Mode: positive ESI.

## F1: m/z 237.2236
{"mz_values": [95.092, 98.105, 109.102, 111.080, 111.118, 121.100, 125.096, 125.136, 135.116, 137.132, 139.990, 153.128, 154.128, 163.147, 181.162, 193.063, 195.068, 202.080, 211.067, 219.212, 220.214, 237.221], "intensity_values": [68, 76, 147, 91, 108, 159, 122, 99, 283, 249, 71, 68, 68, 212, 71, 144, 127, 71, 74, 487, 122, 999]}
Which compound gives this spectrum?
Tentative composition C16H29O+. tR 428 s.

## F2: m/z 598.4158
{"mz_values": [133.065, 135.040, 161.059, 162.063, 179.070, 180.072, 181.073, 217.015, 235.028, 253.042, 254.046, 254.107, 263.110, 271.049, 291.196, 292.197, 310.169, 310.675, 313.177, 319.176, 396.078, 525.217], "intensity_values": [165, 35, 999, 99, 678, 65, 51, 56, 78, 46, 41, 67, 41, 53, 618, 99, 176, 109, 436, 42, 55, 54], "ion": ["C9H9O+", "", "C10H9O2+", "", "C10H11O3+", "", "", "", "", "", "C14H8NO4+", "", "", "", "C18H27O3+", "", "", "", "C20H25O3+", "", "", ""]}
Annotation?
Tentatively Octinoxate, CCCCC(CC)COC(=O)C=Cc1ccc(OC)cc1 (C18H26O3, [2M+NH4]+). This ion alone may not settle the call. Confidence 0.66. tR 430 s.

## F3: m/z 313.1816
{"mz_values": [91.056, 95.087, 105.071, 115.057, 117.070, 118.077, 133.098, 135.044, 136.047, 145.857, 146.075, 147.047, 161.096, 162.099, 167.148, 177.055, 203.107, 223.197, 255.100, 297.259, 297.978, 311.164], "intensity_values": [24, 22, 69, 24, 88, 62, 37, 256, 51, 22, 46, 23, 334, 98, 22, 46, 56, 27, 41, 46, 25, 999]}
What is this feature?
Tentative composition C20H25O3+. tR 434 s.

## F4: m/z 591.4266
{"mz_values": [109.100, 123.041, 131.992, 161.059, 163.068, 179.071, 189.162, 192.089, 211.152, 301.212, 302.217, 304.261, 360.874, 369.297, 411.362, 412.361, 429.370, 430.376, 457.288, 519.313, 575.397, 591.421], "intensity_values": [49, 47, 47, 65, 47, 56, 49, 47, 59, 394, 106, 193, 50, 63, 999, 275, 194, 97, 47, 56, 49, 164], "ion": ["C8H13+", "", "", "C10H9O2+", "", "C10H11O3+", "C14H21+", "", "", "C20H29O2+", "", "", "", "C22H41O4+", "C29H47O+", "", "C29H49O2+", "", "", "", "C34H55O7+", "precursor"]}
Identity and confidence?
Tentative composition C35H59O7+. Confidence 0.60. tR 434 s.

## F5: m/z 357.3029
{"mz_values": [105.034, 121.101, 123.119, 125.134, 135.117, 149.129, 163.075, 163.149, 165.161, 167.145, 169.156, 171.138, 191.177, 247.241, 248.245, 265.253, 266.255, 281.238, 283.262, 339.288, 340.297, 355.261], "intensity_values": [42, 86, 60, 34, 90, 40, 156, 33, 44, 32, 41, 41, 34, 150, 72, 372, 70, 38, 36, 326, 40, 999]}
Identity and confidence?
Tentative composition C21H41O4+. A better scan would help confirm this. tR 436 s.

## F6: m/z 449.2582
{"mz_values": [105.035, 120.091, 121.067, 125.098, 135.121, 143.109, 149.025, 159.103, 172.112, 183.219, 197.131, 239.148, 258.182, 289.172, 293.169, 295.201, 322.232, 369.298, 370.302, 371.307, 413.240, 447.309], "intensity_values": [54, 59, 54, 88, 65, 83, 52, 52, 52, 59, 67, 191, 61, 59, 52, 54, 61, 999, 261, 83, 65, 74], "ion": ["C4H9OS+", "", "C5H13OS+", "", "", "", "C5H9O3S+", "", "", "", "", "", "", "", "", "", "", "C20H42NaO4+", "", "", "", ""]}
Best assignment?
[M+Na]+ of C20H42O7S; probably 2-[2-(2-tetradecoxyethoxy)ethoxy]ethyl hydrogen sulfate, CCCCCCCCCCCCCCOCCOCCOCCOS(=O)(=O)O or a near isomer. Likely class: Organic sulfuric acids and derivatives. A better scan would help confirm this. Confidence 0.71. tR 436 s.
Candidates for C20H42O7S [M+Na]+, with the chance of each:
  2-[2-(2-tetradecoxyethoxy)ethoxy]ethyl hydrogen sulfate, CCCCCCCCCCCCCCOCCOCCOCCOS(=O)(=O)O 71%
  other 29%

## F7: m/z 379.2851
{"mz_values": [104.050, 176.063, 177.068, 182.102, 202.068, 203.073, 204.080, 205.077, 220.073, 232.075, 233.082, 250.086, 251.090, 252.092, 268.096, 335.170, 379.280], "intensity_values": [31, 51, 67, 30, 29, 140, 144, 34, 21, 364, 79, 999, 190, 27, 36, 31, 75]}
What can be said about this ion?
Tentative composition C21H40NaO4+. This ion alone may not settle the call. Much of the strong signal is not assigned to this ion. tR 437 s.

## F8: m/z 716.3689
{"mz_values": [105.034, 111.045, 123.043, 124.081, 133.087, 146.092, 168.105, 177.091, 178.094, 199.127, 221.136, 250.089, 353.263, 355.260, 356.287, 377.195, 378.199, 441.541, 577.299, 578.305, 699.329, 716.361], "intensity_values": [337, 46, 82, 54, 88, 61, 44, 999, 92, 66, 67, 47, 59, 152, 53, 526, 210, 52, 179, 112, 50, 280], "ion": ["C7H5O+", "", "C7H7O2+", "", "C6H13O3+", "", "", "C11H13O2+", "", "", "C10H21O5+", "C9H16NO7+", "C21H37O4+", "C24H35O2+", "", "C21H29O6+", "", "", "C31H45O10+", "C34H44NO7+", "C38H51O12+", "precursor"]}
Best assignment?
Tentative composition C38H54NO12+. This ion alone may not settle the call. Confidence 0.57. tR 437 s.

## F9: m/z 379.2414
{"mz_values": [105.034, 176.061, 177.069, 203.072, 204.081, 205.081, 206.098, 232.076, 233.079, 250.087, 251.089], "intensity_values": [42, 21, 29, 50, 130, 27, 24, 234, 41, 999, 188], "ion": ["C7H5O+", "", "", "", "C15H10N+ (piece *C(C#N)=C(c1ccccc1)c1ccccc1)", "", "", "", "", "C16H12NO2+ (piece *OC(=O)C(C#N)=C(c1ccccc1)c1ccccc1)", ""]}
Best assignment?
Likely Octocrylene, CCCCC(CC)COC(=O)C(C#N)=C(c1ccccc1)c1ccccc1 (C24H27NO2, [M+NH4]+). Likely class: Benzene and substituted derivatives. Confidence 0.78. tR 439 s.
Candidates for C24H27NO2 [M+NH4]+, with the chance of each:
  Octocrylene, CCCCC(CC)COC(=O)C(C#N)=C(c1ccccc1)c1ccccc1 78%
  octan-2-yl 2-cyano-3,3-diphenylprop-2-enoate, CCCCCCC(C)OC(=O)C(C#N)=C(c1ccccc1)c1ccccc1 4%
  other 18%

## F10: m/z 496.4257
{"mz_values": [133.087, 177.112, 197.228, 221.137, 239.148, 283.175, 284.177, 285.278, 329.304, 413.321, 414.329, 435.374, 479.394, 480.398, 481.391, 496.421], "intensity_values": [141, 113, 36, 47, 29, 299, 23, 107, 101, 97, 69, 24, 999, 270, 56, 314], "ion": ["", "", "", "", "", "C12H27O7+", "", "", "", "", "", "", "C26H55O7+", "", "", "precursor"]}
What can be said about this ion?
Tentatively 3,6,9,12,15,18-Hexaoxadotriacontan-1-ol, CCCCCCCCCCCCCCOCCOCCOCCOCCOCCOCCO or a related isomer (C26H54O7, [M+NH4]+). Likely class: Organooxygen compounds. Confidence 0.64. tR 440 s.
Candidates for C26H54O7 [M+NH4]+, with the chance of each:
  3,6,9,12,15,18-Hexaoxadotriacontan-1-ol, CCCCCCCCCCCCCCOCCOCCOCCOCCOCCOCCO 64%
  other 36%

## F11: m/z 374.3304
{"mz_values": [91.053, 105.070, 107.087, 122.106, 123.118, 135.118, 149.128, 153.126, 181.199, 209.189, 213.163, 247.242, 265.252, 266.257, 269.243, 285.277, 295.259, 296.261, 339.210, 339.291, 340.286, 357.301], "intensity_values": [60, 59, 67, 42, 44, 205, 47, 69, 44, 72, 59, 519, 999, 186, 57, 45, 139, 62, 50, 418, 47, 134], "ion": ["C7H7+", "C8H9+", "C8H11+", "", "", "C10H15+", "", "C10H17O+", "", "", "", "C18H31+", "C18H33O+", "", "C17H33O2+", "C18H37O2+", "C19H35O2+", "", "", "C21H39O3+", "C20H38NO3+", "C21H41O4+"]}
What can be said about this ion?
Tentative composition C21H44NO4+. Confidence 0.64. tR 441 s.

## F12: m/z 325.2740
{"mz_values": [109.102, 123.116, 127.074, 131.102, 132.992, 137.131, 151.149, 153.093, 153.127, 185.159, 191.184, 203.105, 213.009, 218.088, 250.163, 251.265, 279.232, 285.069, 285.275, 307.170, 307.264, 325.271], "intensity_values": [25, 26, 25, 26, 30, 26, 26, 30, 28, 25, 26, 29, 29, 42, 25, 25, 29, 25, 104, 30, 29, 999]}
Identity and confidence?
Tentative composition C20H37O3+. A better scan would help confirm this. tR 443 s.

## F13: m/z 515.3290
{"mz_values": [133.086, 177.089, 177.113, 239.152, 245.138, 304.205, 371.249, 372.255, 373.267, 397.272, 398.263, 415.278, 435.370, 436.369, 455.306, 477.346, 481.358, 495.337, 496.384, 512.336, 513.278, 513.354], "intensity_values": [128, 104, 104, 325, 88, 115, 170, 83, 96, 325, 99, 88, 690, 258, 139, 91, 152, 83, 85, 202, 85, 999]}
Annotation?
Tentative composition C24H51O9S+. A better scan would help confirm this. tR 445 s.

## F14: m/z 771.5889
{"mz_values": [115.112, 116.082, 117.090, 123.077, 173.155, 174.156, 231.194, 233.173, 251.184, 289.236, 291.211, 340.394, 347.281, 349.253, 367.272, 413.184, 429.254, 445.288, 446.312, 463.299, 561.321, 771.592], "intensity_values": [305, 135, 108, 78, 999, 93, 365, 159, 102, 188, 105, 75, 84, 99, 99, 72, 75, 84, 90, 84, 78, 81], "ion": ["C7H15O+", "", "C6H13O2+", "", "C10H21O2+", "", "C13H27O3+", "C12H25O4+", "C12H27O5+", "C16H33O4+", "C22H27+", "", "C19H39O5+", "", "", "", "", "", "", "", "", ""]}
Identity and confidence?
Tentative composition C40H83O13+. A better scan would help confirm this. Confidence 0.77. tR 446 s.
Candidates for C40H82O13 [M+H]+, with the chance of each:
  CCCCOC(C)COC(C)COC(C)COC(C)COC(C)COC(C)COC(C)COC(C)COC(C)COC(C)COC(C)COC(C)CO 15%
  CCCCOCC(C)OCC(C)OCC(C)OCC(C)OCC(C)OCC(C)OCC(C)OCC(C)OCC(C)OCC(C)OCC(C)OCC(C)O 10%
  CCCCOCCCOCCCOCCCOCCCOCCCOCCCOCCCOCCCOCCCOCCCOCCCOCCCO 3%
  other 72%

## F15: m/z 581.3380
{"mz_values": [119.089, 141.972, 146.093, 210.115, 234.152, 243.155, 245.076, 309.278, 353.222, 355.267, 399.330, 455.329, 480.404, 481.401, 496.423, 501.376, 501.491, 502.379, 503.378, 578.408, 578.588, 579.383], "intensity_values": [31, 30, 33, 56, 36, 54, 30, 35, 30, 30, 32, 55, 68, 63, 33, 999, 43, 479, 70, 38, 31, 33], "ion": ["", "", "", "", "", "", "", "", "", "", "", "C24H48NaO6+", "", "", "", "C26H54NaO7+", "", "", "", "", "", ""]}
Identity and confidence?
Tentatively CCCCCCCCCCCCCCOCCOCCOCCOCCOCCOCCOS(=O)(=O)O or a related isomer (C26H54O10S, [M+Na]+). A better scan would help confirm this. Confidence 0.50. tR 448 s.
Candidates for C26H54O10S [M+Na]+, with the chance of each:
  CCCCCCCCCCCCCCOCCOCCOCCOCCOCCOCCOS(=O)(=O)O 50%
  other 50%

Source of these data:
Species: Homo sapiens
Acquired on: maXis
Study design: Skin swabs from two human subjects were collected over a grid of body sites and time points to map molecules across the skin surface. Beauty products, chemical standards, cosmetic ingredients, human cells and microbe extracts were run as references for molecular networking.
Material: skin swab
Title: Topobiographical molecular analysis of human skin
